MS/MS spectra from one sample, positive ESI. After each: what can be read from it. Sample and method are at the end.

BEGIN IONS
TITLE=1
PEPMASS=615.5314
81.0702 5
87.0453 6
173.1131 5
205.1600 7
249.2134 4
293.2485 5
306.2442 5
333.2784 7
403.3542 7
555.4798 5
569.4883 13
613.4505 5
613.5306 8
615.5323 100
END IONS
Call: Best ion formula, uncertain: C40H71O4+. A better scan would help confirm this. Observed at 14.0 min.

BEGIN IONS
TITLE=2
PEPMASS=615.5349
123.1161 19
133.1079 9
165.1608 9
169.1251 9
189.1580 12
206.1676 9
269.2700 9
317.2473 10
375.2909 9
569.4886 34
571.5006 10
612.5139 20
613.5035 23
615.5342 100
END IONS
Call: Best ion formula, uncertain: C40H71O4+. A better scan would help confirm this. Observed at 14.0 min.

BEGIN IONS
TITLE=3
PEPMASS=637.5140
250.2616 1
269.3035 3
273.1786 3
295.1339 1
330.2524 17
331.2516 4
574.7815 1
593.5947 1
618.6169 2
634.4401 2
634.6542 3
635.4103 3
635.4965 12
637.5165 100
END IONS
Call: Best ion formula, uncertain: C40H70NaO4+. This ion alone may not settle the call. Observed at 14.1 min.

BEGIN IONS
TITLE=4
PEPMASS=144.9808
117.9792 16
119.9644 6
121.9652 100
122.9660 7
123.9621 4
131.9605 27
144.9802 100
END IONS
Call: Reads as inorganic or metal-containing ion. A better scan would help confirm this. (p = 0.78). Observed at 14.1 min.

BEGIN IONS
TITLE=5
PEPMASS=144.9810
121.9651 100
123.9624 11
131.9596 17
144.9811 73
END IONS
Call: Reads as inorganic or metal-containing ion. A better scan would help confirm this. (p = 0.77). Observed at 14.1 min.

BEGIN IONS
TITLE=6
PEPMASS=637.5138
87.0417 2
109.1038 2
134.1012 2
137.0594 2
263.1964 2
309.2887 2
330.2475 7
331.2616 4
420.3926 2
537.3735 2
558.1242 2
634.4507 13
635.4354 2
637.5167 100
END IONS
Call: Best ion formula, uncertain: C40H70NaO4+. This ion alone may not settle the call. Observed at 14.3 min.

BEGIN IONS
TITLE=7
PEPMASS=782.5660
86.0980 13 C5H12N+
146.9796 100
184.0726 35
467.2512 14 C23H41NaO6P+
486.7216 12
577.5026 17
599.5020 34
600.4976 13 C36H67NNaO4+ loss of C6H15O4P
643.5275 28
723.4915 36 C39H73NaO8P+ loss of C3H9N
724.4982 25
725.4866 14
779.4922 10
782.5641 85 C42H82NNaO8P+ (precursor)
END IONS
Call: Best ion formula, uncertain: C42H82NNaO8P+. Likely class: Glycerophospholipids. (p = 0.86). Observed at 14.3 min.

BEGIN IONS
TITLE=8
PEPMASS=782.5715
146.9795 27
184.0713 30
560.5414 6
577.5241 15 C37H69O4+
599.4968 22
600.5109 7
643.5278 11
644.0009 8
723.4929 49 C39H73NaO8P+ loss of C3H9N
724.5015 14
724.5595 12
778.9293 6
780.5444 8
782.5686 100 C42H82NNaO8P+ (precursor)
END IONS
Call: A weak lead: PC O-34:2;O, C42H82NO8P, [M+Na]+. (p = 0.59). Observed at 14.3 min.

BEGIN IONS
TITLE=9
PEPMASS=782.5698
86.0983 9
124.9967 7
146.9813 36 C2H5NaO4P+
184.0730 23
505.3493 6
577.5251 8
599.4670 9
599.5040 13
600.5095 15
643.5309 12
723.4793 19
725.5318 6
779.5303 6
782.5629 100 C42H82NNaO8P+ (precursor)
END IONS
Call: Likely the lipid PC 34:1 (C42H82NO8P, [M+Na]+). This ion alone may not settle the call. (p = 0.86). Observed at 14.4 min.

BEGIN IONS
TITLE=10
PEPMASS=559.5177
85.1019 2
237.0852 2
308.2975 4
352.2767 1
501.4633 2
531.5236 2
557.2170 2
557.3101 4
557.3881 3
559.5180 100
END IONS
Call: The ion is C34H68N2NaO2+. This ion alone may not settle the call. Observed at 14.4 min.

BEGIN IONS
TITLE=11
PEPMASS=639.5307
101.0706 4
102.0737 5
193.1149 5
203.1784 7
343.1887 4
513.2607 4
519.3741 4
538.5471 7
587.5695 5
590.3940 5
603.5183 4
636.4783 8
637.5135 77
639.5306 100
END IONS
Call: Best ion formula, uncertain: C40H72NaO4+. This ion alone may not settle the call. Observed at 14.4 min.

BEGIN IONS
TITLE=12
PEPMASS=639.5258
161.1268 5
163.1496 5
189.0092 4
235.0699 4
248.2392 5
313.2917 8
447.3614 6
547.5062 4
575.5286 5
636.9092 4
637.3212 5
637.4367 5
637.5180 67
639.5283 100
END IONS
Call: Best ion formula, uncertain: C40H72NaO4+. This ion alone may not settle the call. Observed at 14.4 min.

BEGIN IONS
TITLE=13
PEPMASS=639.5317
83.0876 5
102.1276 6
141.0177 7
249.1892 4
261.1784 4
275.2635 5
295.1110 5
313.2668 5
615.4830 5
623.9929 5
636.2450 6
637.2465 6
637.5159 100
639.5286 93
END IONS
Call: Best ion formula, uncertain: C40H72NaO4+. This ion alone may not settle the call. Observed at 14.5 min.

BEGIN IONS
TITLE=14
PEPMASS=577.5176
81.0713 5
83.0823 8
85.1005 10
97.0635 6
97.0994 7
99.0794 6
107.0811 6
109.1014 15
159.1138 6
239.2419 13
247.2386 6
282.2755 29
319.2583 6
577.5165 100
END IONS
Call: Best ion formula, uncertain: C37H69O4+. Observed at 14.5 min.

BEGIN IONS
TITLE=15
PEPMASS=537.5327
271.2692 4
281.2905 14
282.2779 100 C18H36NO+
283.2803 20
284.2860 6
299.3043 23 C18H39N2O+
537.5388 49 C34H69N2O2+ (precursor)
END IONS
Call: Tentatively N-[2-(hexadecanoylamino)ethyl]hexadecanamide, CCCCCCCCCCCCCCCC(=O)NCCNC(=O)CCCCCCCCCCCCCCC or a related isomer (C34H68N2O2, [M+H]+). Likely class: Fatty Acyls. A better scan would help confirm this. (p = 0.65). Observed at 14.5 min.
Possible structures for C34H68N2O2 [M+H]+ (probability): N-[2-(hexadecanoylamino)ethyl]hexadecanamide, CCCCCCCCCCCCCCCC(=O)NCCNC(=O)CCCCCCCCCCCCCCC: 65% | other: 35%

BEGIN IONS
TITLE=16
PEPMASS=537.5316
281.2961 15 C18H37N2+
282.2758 100 C18H36NO+
283.2792 20
299.3066 22 C18H39N2O+
300.3072 4
537.5306 32 C34H69N2O2+ (precursor)
END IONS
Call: Tentatively N-[2-(hexadecanoylamino)ethyl]hexadecanamide, CCCCCCCCCCCCCCCC(=O)NCCNC(=O)CCCCCCCCCCCCCCC or a related isomer (C34H68N2O2, [M+H]+). Likely class: Fatty Acyls. A better scan would help confirm this. (p = 0.64). Observed at 14.5 min.
Possible structures for C34H68N2O2 [M+H]+ (probability): N-[2-(hexadecanoylamino)ethyl]hexadecanamide, CCCCCCCCCCCCCCCC(=O)NCCNC(=O)CCCCCCCCCCCCCCC: 64% | other: 36%

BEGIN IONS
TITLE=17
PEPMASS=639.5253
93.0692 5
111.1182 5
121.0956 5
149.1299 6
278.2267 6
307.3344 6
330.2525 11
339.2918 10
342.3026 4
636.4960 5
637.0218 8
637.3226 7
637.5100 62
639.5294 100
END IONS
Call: Small ions: 121.0956 C4H13N2O2+, 111.1182 C8H15+. Formula: undetermined. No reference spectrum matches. Observed at 14.5 min.

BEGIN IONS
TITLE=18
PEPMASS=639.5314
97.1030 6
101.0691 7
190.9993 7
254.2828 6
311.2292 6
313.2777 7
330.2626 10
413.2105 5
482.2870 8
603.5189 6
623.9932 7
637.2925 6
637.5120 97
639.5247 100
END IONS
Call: Best ion formula, uncertain: C40H72NaO4+. This ion alone may not settle the call. Observed at 14.5 min.

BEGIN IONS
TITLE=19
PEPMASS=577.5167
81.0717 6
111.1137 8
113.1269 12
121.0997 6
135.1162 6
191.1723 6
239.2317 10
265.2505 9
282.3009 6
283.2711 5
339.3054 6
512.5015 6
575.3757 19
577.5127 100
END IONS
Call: Best ion formula, uncertain: C37H69O4+. A better scan would help confirm this. Observed at 14.5 min.

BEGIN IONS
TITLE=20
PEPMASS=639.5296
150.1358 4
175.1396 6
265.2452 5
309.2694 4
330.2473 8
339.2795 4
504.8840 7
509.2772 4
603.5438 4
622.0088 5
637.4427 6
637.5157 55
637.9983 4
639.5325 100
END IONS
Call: Best ion formula, uncertain: C40H72NaO4+. This ion alone may not settle the call. Observed at 14.5 min.

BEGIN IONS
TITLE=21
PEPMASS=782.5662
146.9819 24 C2H5NaO4P+
184.0704 27
577.5165 10
599.4934 14
600.5007 12
643.5270 13
644.5150 5
723.4996 15 C39H73NaO8P+ loss of C3H9N
724.4885 5 C38H72NNaO8P+ loss of C4H10
764.5244 6
764.8834 4
780.5417 6
780.5931 4
782.5596 100 C42H82NNaO8P+ (precursor)
END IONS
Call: Best ion formula, uncertain: C42H82NNaO8P+. Likely class: Glycerophospholipids. (p = 0.84). Observed at 14.6 min.

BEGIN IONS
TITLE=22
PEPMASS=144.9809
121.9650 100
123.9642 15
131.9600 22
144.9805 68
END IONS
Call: Reads as inorganic or metal-containing ion. (p = 0.80). Observed at 14.6 min.

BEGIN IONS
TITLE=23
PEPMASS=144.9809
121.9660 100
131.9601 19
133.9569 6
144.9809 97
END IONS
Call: Reads as inorganic or metal-containing ion. A better scan would help confirm this. (p = 0.78). Observed at 14.7 min.

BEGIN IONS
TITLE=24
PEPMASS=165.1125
107.0609 6 C6H7N2+ loss of C2H6N2
119.9718 5
120.9574 6
124.0872 12 C6H10N3+ loss of C2H3N
125.0915 5
138.1020 3 C7H12N3+ loss of HCN
148.0866 31 C8H10N3+ loss of NH3
149.0895 10
149.1046 6
165.1122 100 C8H13N4+ (precursor)
END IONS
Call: Best ion formula, uncertain: C8H13N4+. (p = 0.52). Observed at 14.7 min.

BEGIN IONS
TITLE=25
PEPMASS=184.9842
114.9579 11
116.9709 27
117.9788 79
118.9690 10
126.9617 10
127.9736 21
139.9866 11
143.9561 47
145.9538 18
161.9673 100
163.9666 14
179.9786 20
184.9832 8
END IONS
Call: Reads as inorganic or metal-containing ion. (p = 0.80). Observed at 14.7 min.

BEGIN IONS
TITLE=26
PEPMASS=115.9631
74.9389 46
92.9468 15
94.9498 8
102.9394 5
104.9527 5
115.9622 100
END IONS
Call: Reads as inorganic or metal-containing ion. A better scan would help confirm this. (p = 0.77). Observed at 14.7 min.

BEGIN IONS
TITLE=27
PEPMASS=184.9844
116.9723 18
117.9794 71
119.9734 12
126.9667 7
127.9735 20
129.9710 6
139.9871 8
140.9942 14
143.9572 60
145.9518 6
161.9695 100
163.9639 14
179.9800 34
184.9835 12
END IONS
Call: Reads as inorganic or metal-containing ion. (p = 0.80). Observed at 14.7 min.

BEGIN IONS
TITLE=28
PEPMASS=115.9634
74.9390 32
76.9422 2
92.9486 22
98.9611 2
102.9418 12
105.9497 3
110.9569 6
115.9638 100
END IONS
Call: Reads as inorganic or metal-containing ion. A better scan would help confirm this. (p = 0.78). Observed at 14.7 min.

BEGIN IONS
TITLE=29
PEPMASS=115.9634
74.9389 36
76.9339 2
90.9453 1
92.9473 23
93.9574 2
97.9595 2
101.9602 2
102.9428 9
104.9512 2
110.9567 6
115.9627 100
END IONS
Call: Reads as inorganic or metal-containing ion. (p = 0.80). Observed at 14.7 min.

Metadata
MS platform: maXis
Run type: blank
Study: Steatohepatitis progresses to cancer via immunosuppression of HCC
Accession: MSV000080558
